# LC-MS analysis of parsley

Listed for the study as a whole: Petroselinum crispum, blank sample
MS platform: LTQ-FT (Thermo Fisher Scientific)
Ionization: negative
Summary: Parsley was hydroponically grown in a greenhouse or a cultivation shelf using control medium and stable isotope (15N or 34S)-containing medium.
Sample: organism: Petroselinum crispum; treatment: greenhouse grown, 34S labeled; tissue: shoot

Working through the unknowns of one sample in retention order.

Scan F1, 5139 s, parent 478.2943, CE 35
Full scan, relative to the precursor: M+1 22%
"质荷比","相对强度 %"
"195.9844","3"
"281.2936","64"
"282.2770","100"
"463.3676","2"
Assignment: Ion formula probably C23H45NO7P-. A better scan would help confirm this.

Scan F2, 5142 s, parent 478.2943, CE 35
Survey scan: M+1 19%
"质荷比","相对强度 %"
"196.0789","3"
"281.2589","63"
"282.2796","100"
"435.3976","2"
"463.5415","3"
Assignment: Tentatively the lipid LPE 18:1 (C23H46NO7P, [M-H]-). A better scan would help confirm this.
Peaks:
  282.2796 C18H36NO- loss of C5H9O6P

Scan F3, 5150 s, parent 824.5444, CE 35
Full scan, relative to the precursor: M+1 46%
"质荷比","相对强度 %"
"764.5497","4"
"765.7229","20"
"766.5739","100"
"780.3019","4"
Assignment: Ion formula probably C45H79NO10P-. Much of the strong signal is not assigned to this ion.

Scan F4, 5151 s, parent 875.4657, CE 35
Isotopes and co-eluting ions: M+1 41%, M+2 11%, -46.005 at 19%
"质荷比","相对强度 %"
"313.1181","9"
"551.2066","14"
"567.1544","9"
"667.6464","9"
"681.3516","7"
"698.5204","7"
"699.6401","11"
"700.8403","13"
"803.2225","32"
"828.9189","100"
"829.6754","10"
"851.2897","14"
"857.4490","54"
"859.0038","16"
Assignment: Ion formula probably C43H71O18-. A better scan would help confirm this. Much of the strong signal is not assigned to this ion.

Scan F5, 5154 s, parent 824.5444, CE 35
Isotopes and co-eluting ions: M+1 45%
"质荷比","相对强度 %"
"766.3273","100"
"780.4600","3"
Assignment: Ion formula probably C45H79NO10P-. Much of the strong signal is not assigned to this ion.

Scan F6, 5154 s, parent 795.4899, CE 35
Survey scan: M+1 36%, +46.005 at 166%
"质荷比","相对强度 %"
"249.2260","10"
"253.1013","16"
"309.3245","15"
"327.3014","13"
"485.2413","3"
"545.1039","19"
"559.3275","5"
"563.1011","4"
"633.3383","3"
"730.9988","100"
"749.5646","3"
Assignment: Ion formula probably C43H71O13-. A better scan would help confirm this. Much of the strong signal is not assigned to this ion.

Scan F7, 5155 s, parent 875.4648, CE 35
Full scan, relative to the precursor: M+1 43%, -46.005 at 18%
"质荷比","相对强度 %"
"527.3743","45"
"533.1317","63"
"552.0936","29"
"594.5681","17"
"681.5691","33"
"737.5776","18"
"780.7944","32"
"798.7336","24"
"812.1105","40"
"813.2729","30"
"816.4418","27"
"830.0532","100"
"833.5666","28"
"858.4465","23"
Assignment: Ion formula probably C43H71O18-. A better scan would help confirm this. Much of the strong signal is not assigned to this ion.

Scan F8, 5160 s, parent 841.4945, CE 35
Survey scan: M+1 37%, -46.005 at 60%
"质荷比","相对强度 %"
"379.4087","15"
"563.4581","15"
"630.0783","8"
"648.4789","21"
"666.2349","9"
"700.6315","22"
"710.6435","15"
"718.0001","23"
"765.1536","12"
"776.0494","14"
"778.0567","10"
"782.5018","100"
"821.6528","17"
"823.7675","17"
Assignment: Ion formula probably C44H73O15-. Another ion of the same compound would help confirm this. Much of the strong signal is not assigned to this ion.

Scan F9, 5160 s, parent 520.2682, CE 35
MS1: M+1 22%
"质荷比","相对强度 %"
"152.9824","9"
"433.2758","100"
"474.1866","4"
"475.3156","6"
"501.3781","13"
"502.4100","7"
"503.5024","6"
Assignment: Tentative formulas, best first: C31H38NO6- 0.12.

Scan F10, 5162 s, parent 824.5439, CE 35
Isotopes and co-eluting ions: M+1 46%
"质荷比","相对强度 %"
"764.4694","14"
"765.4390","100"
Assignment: Ion formula probably C45H79NO10P-. Much of the strong signal is not assigned to this ion.

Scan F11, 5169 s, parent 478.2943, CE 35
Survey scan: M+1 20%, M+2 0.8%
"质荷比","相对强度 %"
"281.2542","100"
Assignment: Ion formula probably C23H45NO7P-.

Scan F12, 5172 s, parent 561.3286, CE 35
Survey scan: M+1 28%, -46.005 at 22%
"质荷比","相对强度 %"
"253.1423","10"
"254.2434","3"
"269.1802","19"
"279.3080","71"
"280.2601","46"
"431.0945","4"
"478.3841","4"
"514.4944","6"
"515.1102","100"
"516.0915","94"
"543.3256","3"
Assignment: Ion formula probably C28H49O11-. Another ion of the same compound would help confirm this. Much of the strong signal is not assigned to this ion.

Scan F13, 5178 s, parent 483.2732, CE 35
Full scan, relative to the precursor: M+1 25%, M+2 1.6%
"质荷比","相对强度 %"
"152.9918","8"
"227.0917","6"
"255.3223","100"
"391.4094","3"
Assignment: Ion formula probably C22H44O9P-. Much of the strong signal is not assigned to this ion.

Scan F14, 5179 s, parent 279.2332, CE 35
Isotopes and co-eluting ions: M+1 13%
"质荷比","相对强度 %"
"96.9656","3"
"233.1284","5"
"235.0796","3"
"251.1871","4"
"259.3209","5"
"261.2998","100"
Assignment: Ion formula probably C18H31O2-. Much of the strong signal is not assigned to this ion.

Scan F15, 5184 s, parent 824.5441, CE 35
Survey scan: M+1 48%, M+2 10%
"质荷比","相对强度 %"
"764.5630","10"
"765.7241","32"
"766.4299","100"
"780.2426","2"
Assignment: Ion formula probably C45H79NO10P-. Much of the strong signal is not assigned to this ion.

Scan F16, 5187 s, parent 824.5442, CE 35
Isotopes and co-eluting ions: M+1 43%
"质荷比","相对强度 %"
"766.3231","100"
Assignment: Ion formula probably C45H79NO10P-. Much of the strong signal is not assigned to this ion.

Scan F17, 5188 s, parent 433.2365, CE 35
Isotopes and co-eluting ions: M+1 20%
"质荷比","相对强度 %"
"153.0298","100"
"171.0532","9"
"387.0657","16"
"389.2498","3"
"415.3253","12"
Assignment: Ion formula probably C21H38O7P-. A better scan would help confirm this. Much of the strong signal is not assigned to this ion.

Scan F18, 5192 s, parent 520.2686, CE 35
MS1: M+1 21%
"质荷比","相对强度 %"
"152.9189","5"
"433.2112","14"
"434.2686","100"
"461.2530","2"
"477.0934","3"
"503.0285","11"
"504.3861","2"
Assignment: Precursor loses C3H2O3 to 434.2686. Tentative formulas, best first: C24H43NO9P- 0.70. If right, neutral C24H44NO9P, [M-H]-.

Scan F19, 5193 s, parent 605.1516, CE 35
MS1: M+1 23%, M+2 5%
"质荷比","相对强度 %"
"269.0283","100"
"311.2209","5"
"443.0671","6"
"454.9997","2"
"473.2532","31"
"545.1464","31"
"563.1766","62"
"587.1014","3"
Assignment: Ion formula probably C28H29O15-. A better scan would help confirm this.

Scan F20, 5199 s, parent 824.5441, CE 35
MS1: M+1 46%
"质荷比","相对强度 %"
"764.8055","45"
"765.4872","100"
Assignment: Ion formula probably C45H79NO10P-. Much of the strong signal is not assigned to this ion.

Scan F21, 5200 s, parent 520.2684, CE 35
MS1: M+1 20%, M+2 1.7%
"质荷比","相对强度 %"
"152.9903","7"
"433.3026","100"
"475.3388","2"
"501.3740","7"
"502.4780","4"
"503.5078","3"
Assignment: Tentative formulas, best first: C24H43NO9P- 0.72. If right, neutral C24H44NO9P, [M-H]-.

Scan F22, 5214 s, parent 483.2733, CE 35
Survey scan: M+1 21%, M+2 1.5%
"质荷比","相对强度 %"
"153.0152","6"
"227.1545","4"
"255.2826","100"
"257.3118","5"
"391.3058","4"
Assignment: Composition C22H44O9P-; not identified further. A better scan would help confirm this. Much of the strong signal is not assigned to this ion.

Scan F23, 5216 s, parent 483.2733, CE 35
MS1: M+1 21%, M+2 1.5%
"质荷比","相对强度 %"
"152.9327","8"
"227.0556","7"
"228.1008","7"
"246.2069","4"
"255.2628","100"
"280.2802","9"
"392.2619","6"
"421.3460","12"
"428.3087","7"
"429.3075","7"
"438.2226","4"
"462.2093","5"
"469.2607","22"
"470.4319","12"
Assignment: Composition C22H44O9P-; not identified further. A better scan would help confirm this. Much of the strong signal is not assigned to this ion.

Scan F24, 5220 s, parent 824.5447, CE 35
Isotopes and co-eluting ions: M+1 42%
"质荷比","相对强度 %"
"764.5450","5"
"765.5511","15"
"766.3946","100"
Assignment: Ion formula probably C45H79NO10P-. Much of the strong signal is not assigned to this ion.

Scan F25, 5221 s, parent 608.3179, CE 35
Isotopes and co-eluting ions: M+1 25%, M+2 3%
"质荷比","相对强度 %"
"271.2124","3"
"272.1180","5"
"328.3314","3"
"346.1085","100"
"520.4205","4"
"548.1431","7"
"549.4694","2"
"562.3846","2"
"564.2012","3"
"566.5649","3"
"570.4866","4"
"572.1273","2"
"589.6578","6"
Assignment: Ion formula probably C26H52NNaO11P-. Another ion of the same compound would help confirm this.

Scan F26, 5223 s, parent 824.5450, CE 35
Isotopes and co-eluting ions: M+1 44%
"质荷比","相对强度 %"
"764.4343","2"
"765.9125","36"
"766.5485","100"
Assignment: Ion formula probably C45H79NO10P-.

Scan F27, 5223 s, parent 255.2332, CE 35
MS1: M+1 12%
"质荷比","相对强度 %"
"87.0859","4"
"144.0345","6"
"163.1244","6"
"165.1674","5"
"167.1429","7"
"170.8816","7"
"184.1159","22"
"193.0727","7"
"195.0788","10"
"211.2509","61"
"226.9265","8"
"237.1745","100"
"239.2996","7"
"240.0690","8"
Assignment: Ion formula probably C16H31O2-. A better scan would help confirm this. Much of the strong signal is not assigned to this ion.

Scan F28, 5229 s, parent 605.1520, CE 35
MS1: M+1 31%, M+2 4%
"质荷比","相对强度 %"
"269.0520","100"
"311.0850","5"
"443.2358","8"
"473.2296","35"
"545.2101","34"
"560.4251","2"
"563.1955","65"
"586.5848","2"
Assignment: Ion formula probably C28H29O15-. A better scan would help confirm this. Much of the strong signal is not assigned to this ion.

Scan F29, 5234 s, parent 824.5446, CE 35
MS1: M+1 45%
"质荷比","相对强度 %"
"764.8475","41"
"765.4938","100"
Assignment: Likely the lipid PC 36:5 (C44H78NO8P, [M+HCOO]-).
Peaks:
  765.4938 C42H72NO9P-•
